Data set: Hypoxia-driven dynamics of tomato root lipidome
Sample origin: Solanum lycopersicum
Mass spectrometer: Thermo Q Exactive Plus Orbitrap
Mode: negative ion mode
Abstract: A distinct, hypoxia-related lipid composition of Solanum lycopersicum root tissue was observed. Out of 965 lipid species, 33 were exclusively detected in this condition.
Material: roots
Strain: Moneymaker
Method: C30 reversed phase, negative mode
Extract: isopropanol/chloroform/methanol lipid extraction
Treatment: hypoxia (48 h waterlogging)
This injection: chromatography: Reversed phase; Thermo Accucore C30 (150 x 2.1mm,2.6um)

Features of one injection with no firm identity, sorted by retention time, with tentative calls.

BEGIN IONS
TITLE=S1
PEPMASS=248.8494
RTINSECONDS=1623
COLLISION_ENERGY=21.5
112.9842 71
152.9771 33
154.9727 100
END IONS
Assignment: Likely inorganic or metal-containing ion. The spectrum may be mixed.

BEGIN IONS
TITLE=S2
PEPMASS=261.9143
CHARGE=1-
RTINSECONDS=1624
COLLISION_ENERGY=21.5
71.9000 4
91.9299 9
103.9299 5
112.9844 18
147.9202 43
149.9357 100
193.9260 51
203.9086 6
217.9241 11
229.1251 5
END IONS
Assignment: Likely inorganic or metal-containing ion.

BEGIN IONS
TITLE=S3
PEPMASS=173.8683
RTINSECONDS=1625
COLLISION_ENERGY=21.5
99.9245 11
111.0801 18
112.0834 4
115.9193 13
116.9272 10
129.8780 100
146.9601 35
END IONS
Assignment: Likely inorganic or metal-containing ion.

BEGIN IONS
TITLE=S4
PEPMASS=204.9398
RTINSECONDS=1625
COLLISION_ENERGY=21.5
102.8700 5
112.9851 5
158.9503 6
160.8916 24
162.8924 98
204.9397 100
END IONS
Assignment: Likely inorganic or metal-containing ion.

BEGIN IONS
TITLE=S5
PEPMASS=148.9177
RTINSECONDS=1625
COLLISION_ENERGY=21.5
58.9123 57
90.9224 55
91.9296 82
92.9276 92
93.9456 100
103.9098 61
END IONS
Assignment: Likely inorganic or metal-containing ion. The spectrum may be mixed.

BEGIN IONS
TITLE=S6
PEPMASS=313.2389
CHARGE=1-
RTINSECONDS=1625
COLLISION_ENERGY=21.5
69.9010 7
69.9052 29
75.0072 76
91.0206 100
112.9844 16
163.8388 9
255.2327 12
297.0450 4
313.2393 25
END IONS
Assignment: C18H33O4-; most likely C18H34O4 as [M-H]-. No structure assigned. Much of the strong signal is not assigned to this ion.

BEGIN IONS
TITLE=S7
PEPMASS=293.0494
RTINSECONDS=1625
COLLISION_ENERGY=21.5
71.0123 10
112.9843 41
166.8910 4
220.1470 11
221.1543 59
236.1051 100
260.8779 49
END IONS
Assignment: Likely inorganic or metal-containing ion. The spectrum may be mixed.

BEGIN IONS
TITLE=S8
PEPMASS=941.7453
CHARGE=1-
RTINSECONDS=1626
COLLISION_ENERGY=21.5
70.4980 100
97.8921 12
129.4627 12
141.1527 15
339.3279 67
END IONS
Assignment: Best ion formula, uncertain: C58H101O9-. Much of the strong signal is not assigned to this ion.

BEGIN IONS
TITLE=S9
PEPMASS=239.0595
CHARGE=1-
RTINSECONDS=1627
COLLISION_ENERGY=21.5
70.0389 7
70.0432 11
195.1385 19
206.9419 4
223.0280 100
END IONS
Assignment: Formula candidates: C8H15O6S-, score 0.26.

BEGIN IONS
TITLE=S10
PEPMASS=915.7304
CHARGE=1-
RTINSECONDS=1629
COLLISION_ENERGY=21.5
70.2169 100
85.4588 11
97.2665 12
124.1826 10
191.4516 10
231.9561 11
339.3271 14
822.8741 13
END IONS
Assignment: Best ion formula, uncertain: C56H99O9-. Much of the strong signal is not assigned to this ion.

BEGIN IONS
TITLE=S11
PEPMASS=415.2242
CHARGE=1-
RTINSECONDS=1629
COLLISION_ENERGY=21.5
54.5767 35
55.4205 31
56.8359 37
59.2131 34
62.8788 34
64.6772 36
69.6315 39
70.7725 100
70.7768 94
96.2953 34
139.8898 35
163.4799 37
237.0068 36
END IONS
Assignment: Best ion formula, uncertain: C23H31N2O5-. Another ion of the same compound would help confirm this. Much of the strong signal is not assigned to this ion.

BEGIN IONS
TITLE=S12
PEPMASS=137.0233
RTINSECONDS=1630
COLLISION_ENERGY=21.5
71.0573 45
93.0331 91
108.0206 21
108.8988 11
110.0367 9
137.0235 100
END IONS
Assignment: Likely inorganic or metal-containing ion. This scan alone may not settle the call.

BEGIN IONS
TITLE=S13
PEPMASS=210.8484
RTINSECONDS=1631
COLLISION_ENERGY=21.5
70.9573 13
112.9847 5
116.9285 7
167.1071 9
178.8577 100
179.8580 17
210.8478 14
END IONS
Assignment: Likely inorganic or metal-containing ion.

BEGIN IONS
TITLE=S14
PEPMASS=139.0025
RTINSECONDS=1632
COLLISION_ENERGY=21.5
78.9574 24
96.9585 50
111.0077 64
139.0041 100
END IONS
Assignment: C6H3O4-; most likely C6H4O4 as [M-H]-. No structure assigned. The spectrum may be mixed.

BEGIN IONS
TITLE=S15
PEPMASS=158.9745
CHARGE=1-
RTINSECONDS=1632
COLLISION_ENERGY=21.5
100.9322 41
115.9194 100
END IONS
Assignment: Likely inorganic or metal-containing ion.

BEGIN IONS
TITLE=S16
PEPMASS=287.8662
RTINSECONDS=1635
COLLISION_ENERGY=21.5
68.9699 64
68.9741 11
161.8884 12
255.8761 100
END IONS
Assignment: Likely inorganic or metal-containing ion.
